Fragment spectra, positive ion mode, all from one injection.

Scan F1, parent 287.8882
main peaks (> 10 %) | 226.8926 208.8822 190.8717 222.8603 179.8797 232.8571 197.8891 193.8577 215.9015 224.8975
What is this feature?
Likely inorganic or metal-containing ion. Retention time: 12.4 min.

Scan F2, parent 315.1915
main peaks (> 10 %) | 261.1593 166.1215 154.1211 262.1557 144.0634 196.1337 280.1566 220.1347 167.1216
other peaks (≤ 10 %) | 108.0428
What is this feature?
Neutral losses: 3 H2O to 261.1593. Ranked ion formulas (unconfirmed): C15H27N2O5+ 0.83. The first would be C15H26N2O5 as [M+H]+. If C15H27N2O5+: peaks explained: 261.1593 C15H21N2O2+, 196.1337 C11H18NO2+, 166.1215 C10H16NO+, 144.0634 C6H10NO3+, 108.0428 C6H6NO+. Retention time: 2.7 min.

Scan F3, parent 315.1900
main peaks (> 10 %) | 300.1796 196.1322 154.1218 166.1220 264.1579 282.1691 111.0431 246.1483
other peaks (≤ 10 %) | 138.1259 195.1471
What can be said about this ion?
Ranked ion formulas (unconfirmed): C15H27N2O5+ 0.27. Retention time: 2.3 min.

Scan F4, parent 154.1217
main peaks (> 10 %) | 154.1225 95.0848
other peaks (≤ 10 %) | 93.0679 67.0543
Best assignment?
Ion formula C9H16NO+; adduct and structure open. This scan alone may not settle the call. Retention time: 3.3 min.
Assigned peaks: m/z 95.0848 C7H11+ (C2H5NO lost); m/z 93.0679 C7H9+ (C2H7NO lost); m/z 67.0543 C5H7+ (C4H9NO lost)

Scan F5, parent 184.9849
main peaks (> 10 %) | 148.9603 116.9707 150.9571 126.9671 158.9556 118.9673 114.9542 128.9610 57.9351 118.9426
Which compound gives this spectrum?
Likely inorganic or metal-containing ion. Retention time: 12.2 min.

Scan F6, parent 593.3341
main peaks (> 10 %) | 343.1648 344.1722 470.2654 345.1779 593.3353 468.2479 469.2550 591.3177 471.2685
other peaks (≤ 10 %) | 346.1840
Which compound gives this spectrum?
C33H45N4O6+; most likely C33H44N4O6 as [M+H]+. No structure assigned. Class: Tetrapyrroles and derivatives. Retention time: 4.2 min.
Assigned peaks: m/z 593.3353 C33H45N4O6+ precursor; m/z 469.2550 C28H37O6+; m/z 344.1722 C22H22N3O+
Chance of each structure for C33H44N4O6 [M+H]+: CCC1=C(C)C(=O)NC1CC1=NC(=Cc2[nH]c(CC3NC(=O)C(CC)C3C)c(C)c2CCC(=O)O)C(CCC(=O)O)=C1C (in silico): 0.12; CCC=C(C)C(Cc1[nH]c(C=C2N=C(CC3NC(=O)C(C)=C3CC)C(C)=C2CCC(=O)O)c(CCC(=O)O)c1C)NC=O: 0.04; not listed: 0.84

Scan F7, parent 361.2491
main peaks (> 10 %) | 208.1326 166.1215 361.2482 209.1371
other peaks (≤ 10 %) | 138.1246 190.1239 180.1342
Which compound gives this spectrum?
C21H33N2O3+; most likely C21H32N2O3 as [M+H]+. No structure assigned. Retention time: 5.4 min.
Assigned peaks: m/z 361.2482 C21H33N2O3+ precursor; m/z 208.1326 C12H18NO2+; m/z 166.1215 C10H16NO+
Chance of each structure for C21H32N2O3 [M+H]+: O=C(CN1CC2(CCCCC2)CC1=O)CN1CC2(CCCCC2)CC1=O (in silico): 0.13; not listed: 0.87

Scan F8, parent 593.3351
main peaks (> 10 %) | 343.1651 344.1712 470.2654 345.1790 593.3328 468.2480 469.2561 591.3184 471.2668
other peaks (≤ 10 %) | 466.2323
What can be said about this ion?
C33H45N4O6+; most likely C33H44N4O6 as [M+H]+. No structure assigned. Class: Tetrapyrroles and derivatives. Retention time: 4.2 min.
Assigned peaks: m/z 593.3328 C33H45N4O6+ precursor; m/z 469.2561 C28H37O6+; m/z 345.1790 C19H25N2O4+
Chance of each structure for C33H44N4O6 [M+H]+: CCC1=C(C)C(=O)NC1CC1=NC(=Cc2[nH]c(CC3NC(=O)C(CC)C3C)c(C)c2CCC(=O)O)C(CCC(=O)O)=C1C (in silico): 0.12; CCC=C(C)C(Cc1[nH]c(C=C2N=C(CC3NC(=O)C(C)=C3CC)C(C)=C2CCC(=O)O)c(CCC(=O)O)c1C)NC=O: 0.04; not listed: 0.84

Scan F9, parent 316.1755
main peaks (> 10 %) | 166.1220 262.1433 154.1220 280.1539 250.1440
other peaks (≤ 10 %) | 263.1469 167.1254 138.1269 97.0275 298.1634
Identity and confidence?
C15H26NO6+; most likely C15H25NO6 as [M+H]+. No structure assigned. Retention time: 3.2 min.
Assigned peaks: m/z 298.1634 C15H24NO5+ (H2O lost); m/z 280.1539 C15H22NO4+ (2 H2O lost); m/z 262.1433 C15H20NO3+ (3 H2O lost); m/z 250.1440 C14H20NO3+ (CH6O3 lost); m/z 166.1220 C10H16NO+; m/z 138.1269 C9H16N+; m/z 97.0275 C5H5O2+
Chance of each structure for C15H25NO6 [M+H]+: O=C(CN1CC2(CCCCC2)CC1=O)C(O)C(O)C(O)CO (in silico): 0.15; not listed: 0.85

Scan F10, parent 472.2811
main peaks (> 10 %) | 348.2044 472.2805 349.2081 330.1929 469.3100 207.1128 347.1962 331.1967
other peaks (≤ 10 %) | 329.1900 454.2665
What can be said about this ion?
Ranked ion formulas (unconfirmed): C26H38N3O5+ 0.36. Retention time: 4.0 min.

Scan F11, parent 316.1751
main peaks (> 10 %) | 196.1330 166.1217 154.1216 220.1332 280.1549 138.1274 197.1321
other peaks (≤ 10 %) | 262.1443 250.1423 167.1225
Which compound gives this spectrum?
C15H26NO6+; most likely C15H25NO6 as [M+H]+. No structure assigned. Retention time: 2.9 min.
Assigned peaks: m/z 280.1549 C15H22NO4+ (2 H2O lost); m/z 262.1443 C15H20NO3+ (3 H2O lost); m/z 250.1423 C14H20NO3+ (CH6O3 lost); m/z 220.1332 C13H18NO2+ (C2H8O4 lost); m/z 196.1330 C11H18NO2+; m/z 166.1217 C10H16NO+; m/z 138.1274 C9H16N+

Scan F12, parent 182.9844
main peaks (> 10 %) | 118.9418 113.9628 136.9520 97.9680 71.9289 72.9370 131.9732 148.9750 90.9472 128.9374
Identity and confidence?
Likely inorganic or metal-containing ion. Retention time: 12.4 min.

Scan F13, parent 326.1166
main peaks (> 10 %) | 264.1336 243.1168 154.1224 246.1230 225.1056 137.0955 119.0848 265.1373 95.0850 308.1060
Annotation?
Neutral losses: H2O to 308.1060. Ranked ion formulas (unconfirmed): C14H20N3O4S+ 0.73. The first would be C14H19N3O4S as [M+H]+. If C14H20N3O4S+: peaks explained: 308.1060 C14H18N3O3S+, 264.1336 C13H18N3O3+, 246.1230 C13H16N3O2+, 243.1168 C11H19N2O2S+, 225.1056 C11H17N2OS+, 137.0955 C9H13O+, 119.0848 C9H11+, 95.0850 C7H11+. Retention time: 3.0 min.

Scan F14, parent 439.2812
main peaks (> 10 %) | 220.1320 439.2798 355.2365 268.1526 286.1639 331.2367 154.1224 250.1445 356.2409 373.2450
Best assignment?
Ranked ion formulas (unconfirmed): C23H39N2O6+ 0.46. Retention time: 3.9 min.

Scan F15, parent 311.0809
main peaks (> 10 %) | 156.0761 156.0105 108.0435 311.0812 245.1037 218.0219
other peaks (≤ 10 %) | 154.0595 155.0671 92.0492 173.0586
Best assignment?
[M+H]+ of C12H14N4O4S, probably Sulfadimethoxine, COc1cc(NS(=O)(=O)c2ccc(N)cc2)nc(OC)n1. Class: Benzene and substituted derivatives. Retention time: 3.8 min.
Assigned peaks: m/z 311.0812 C12H15N4O4S+ precursor; m/z 245.1037 C12H13N4O2+ (H2O2S lost); m/z 218.0219 C6H8N3O4S+ (C6H7N lost); m/z 156.0761 C6H10N3O2+; m/z 156.0105 C6H6NO2S+; m/z 154.0595 C6H8N3O2+; m/z 108.0435 C6H6NO+; m/z 92.0492 C6H6N+
Chance of each structure for C12H14N4O4S [M+H]+: Sulfadimethoxine, COc1cc(NS(=O)(=O)c2ccc(N)cc2)nc(OC)n1: 0.79; sulphamoprine, COc1cc(OC)nc(NS(=O)(=O)c2ccc(N)cc2)n1: 0.09; Sulfadoxine, COc1ncnc(NS(=O)(=O)c2ccc(N)cc2)c1OC: 0.05; not listed: 0.07

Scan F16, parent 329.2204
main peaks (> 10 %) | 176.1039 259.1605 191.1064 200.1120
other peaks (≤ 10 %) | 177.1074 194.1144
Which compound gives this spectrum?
[2M+Na]+ of C9H15NO; best candidate, uncertain: Gabapentin-lactam, O=C1CC2(CCCCC2)CN1. This ion alone may not settle the call. Retention time: 3.6 min.
Assigned peaks: m/z 194.1144 C9H17NNaO2+; m/z 191.1064 C12H15O2+; m/z 176.1039 C9H15NNaO+

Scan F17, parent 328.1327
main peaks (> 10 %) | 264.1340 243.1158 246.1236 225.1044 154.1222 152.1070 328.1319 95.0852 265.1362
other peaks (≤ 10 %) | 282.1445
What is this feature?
Fragments with one fitting formula: 95.0852 C7H11+. Ranked ion formulas (unconfirmed): C14H22N3O4S+ 0.14. Retention time: 3.0 min.

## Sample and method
Organism: Homo sapiens
Instrument: impact
Sample: treatment: surgery (ileocolonic resection or colectomy); material: feces; clinical group: Crohn's disease
Study: SEED Grants - IBD Fecal
Tags: GNPS, IBD, Fecal, Metabolomics
